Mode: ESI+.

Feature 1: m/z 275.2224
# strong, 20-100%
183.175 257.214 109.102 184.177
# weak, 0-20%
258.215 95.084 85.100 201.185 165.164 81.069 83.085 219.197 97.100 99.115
Composition C15H31O4+; not identified further. A better scan would help confirm this. RT 5.6 min.

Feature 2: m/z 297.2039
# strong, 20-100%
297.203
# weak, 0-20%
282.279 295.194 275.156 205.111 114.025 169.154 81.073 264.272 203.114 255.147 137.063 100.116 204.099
Composition C15H30NaO4+; not identified further. May be an in-source fragment. RT 5.6 min.

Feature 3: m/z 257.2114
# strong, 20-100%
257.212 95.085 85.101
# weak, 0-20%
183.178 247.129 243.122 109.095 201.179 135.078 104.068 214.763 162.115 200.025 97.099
C15H29O3+; most likely C15H28O3 as [M+H]+. No structure assigned. RT 5.6 min.

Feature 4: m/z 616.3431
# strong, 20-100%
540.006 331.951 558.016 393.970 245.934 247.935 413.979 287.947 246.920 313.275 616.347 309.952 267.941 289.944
Best ion formula, uncertain: C27H55NO12P+. A better scan would help confirm this. Some main peaks are unassigned, so the spectrum may be mixed. RT 5.6 min.

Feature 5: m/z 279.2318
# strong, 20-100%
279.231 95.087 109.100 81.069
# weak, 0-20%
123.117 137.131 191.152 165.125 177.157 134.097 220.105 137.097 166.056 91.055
Composition C18H31O2+; not identified further. RT 5.6 min.

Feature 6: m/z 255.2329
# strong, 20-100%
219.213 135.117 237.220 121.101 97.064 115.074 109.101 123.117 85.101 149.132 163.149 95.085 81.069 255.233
Neutral losses: 2 H2O to 219.213. Composition C16H31O2+; not identified further. RT 5.7 min.

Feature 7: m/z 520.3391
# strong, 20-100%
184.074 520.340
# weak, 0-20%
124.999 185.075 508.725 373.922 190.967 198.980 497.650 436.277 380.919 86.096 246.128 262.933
Probably LPC 18:2, C26H50NO7P, as [M+H]+. A better scan would help confirm this. Estimated probability 0.71. RT 5.7 min.

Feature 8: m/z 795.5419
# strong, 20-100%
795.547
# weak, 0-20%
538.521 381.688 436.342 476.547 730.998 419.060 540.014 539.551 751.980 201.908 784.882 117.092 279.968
Best ion formula, uncertain: C39H80NaO14+. Another ion of the same compound would help confirm this. RT 5.7 min.

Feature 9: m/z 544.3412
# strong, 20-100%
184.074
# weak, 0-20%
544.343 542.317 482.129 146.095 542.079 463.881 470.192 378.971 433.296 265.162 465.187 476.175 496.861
C28H51NO7P+; most likely C28H50NO7P as [M+H]+. No structure assigned. Class: Glycerophospholipids. Estimated probability 0.76. RT 5.7 min.

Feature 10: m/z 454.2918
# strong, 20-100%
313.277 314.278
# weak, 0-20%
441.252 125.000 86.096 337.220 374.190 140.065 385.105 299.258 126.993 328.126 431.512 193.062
Best ion formula, uncertain: C21H45NO7P+. RT 5.7 min.

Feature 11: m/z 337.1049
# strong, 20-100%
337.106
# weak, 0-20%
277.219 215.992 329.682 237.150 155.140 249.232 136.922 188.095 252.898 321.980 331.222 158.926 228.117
Composition C18H18NaO5+; not identified further. Another ion of the same compound would help confirm this. RT 5.8 min.

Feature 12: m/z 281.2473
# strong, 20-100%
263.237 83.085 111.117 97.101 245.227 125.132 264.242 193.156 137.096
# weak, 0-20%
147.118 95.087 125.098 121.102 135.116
Neutral losses: H2O to 263.237, 2 H2O to 245.227. C18H33O2+; most likely C18H32O2 as [M+H]+. No structure assigned. Class: Fatty Acyls. Estimated probability 0.82. RT 5.9 min.

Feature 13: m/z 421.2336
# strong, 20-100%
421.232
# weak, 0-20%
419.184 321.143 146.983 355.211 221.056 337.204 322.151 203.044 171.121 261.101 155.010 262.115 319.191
Composition C18H39NaO7P+; not identified further. RT 5.9 min.

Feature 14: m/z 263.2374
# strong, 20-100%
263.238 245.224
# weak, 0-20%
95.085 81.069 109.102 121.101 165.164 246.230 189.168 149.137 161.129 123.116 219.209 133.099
Composition C18H31O+; not identified further. A better scan would help confirm this. RT 6.0 min.

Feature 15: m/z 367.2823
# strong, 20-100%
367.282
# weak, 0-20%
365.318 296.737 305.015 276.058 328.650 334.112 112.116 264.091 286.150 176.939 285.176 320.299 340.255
Composition C20H40NaO4+; not identified further. Another ion of the same compound would help confirm this. RT 6.0 min.

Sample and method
Species: Homo sapiens
Acquired on: impact
Method: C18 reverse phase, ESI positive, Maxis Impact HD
Time: day 2
Extract: ethanol-water (9:1)
Material: feces
Clinical group: healthy
Title: Malawi Legume Study
Accession: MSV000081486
